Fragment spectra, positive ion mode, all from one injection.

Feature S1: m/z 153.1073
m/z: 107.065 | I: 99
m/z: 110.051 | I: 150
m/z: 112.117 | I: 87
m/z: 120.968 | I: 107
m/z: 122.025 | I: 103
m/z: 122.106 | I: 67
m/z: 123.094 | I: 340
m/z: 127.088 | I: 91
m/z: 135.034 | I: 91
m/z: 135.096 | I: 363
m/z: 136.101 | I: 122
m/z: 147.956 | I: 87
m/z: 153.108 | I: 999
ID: Losses from the precursor: H2O to 135.096, C2H6O to 107.065. RT = 555 s

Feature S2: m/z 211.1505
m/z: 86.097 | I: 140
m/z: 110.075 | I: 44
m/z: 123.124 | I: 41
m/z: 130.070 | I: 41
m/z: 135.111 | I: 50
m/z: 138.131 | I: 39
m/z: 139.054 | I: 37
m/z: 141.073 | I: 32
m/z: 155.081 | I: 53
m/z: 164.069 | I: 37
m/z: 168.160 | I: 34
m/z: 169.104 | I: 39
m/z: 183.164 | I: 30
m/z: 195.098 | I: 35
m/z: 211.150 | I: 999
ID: Losses from the precursor: C3H6 to 169.104. Fragments with one fitting formula: 135.111 C5H15N2O2+. RT = 561 s

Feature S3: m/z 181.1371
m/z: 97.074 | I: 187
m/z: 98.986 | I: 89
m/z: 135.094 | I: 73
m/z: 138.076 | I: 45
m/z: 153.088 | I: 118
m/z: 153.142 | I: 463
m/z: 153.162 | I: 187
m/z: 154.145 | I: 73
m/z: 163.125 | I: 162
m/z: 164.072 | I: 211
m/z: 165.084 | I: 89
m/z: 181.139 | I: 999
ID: Losses from the precursor: H2O to 163.125, CO to 153.142, C2H6O to 135.094. RT = 566 s

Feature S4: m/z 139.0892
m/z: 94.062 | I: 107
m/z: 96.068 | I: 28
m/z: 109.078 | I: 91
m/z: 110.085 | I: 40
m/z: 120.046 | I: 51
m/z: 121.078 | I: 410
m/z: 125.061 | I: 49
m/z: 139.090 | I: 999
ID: Losses from the precursor: H2O to 121.078, CH2O to 109.078. RT = 568 s

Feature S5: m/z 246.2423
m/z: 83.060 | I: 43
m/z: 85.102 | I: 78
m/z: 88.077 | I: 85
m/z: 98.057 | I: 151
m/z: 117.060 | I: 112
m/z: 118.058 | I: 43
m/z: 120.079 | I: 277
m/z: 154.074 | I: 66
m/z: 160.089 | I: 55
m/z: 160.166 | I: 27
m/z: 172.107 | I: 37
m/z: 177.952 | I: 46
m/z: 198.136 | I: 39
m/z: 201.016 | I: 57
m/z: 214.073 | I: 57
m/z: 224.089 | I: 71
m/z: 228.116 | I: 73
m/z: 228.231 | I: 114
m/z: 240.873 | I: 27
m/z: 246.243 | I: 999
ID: Tentative composition C14H32NO2+. A better scan would help confirm this. RT = 670 s

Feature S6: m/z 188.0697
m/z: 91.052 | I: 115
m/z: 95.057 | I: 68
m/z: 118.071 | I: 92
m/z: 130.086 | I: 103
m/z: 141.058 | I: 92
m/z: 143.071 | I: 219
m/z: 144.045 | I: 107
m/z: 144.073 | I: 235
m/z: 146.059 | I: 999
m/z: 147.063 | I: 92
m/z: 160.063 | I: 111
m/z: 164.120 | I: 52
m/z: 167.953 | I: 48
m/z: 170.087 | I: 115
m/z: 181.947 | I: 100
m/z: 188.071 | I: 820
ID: Tentative composition C11H10NO2+. RT = 686 s.
Peak formulas, by exact mass: 144.045 C9H6NO+ (C2H4O lost); 146.059 C9H8NO+ (C2H2O lost); 188.071 precursor

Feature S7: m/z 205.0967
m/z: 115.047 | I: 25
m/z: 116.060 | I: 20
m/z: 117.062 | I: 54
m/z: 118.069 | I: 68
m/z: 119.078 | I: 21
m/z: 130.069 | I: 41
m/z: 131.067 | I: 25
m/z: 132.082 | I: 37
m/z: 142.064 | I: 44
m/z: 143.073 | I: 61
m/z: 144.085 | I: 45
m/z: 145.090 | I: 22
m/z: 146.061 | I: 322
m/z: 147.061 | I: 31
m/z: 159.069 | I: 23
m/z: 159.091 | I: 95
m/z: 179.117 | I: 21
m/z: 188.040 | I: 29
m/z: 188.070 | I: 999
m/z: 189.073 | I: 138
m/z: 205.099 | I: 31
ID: Likely Tryptophan, NC(Cc1c[nH]c2ccccc12)C(=O)O (C11H12N2O2, [M+H]+). RT = 688 s.
Peak formulas, by exact mass: 142.064 C10H8N+ (CH5NO2 lost); 146.061 C9H8NO+ (C2H5NO lost); 159.091 C10H11N2+ tryptophan immonium; 188.070 C11H10NO2+ (NH3 lost); 205.099 precursor
Candidates for C11H12N2O2 [M+H]+, with the chance of each: Tryptophan, NC(Cc1c[nH]c2ccccc12)C(=O)O: 82%; not listed: 18%

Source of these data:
Source: Citrobacter freundii
Acquired on: maXis 4G
Run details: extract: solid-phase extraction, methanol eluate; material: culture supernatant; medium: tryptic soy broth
Project: AMG Bloom Attack
Keywords: bacteria, cultures, bloom
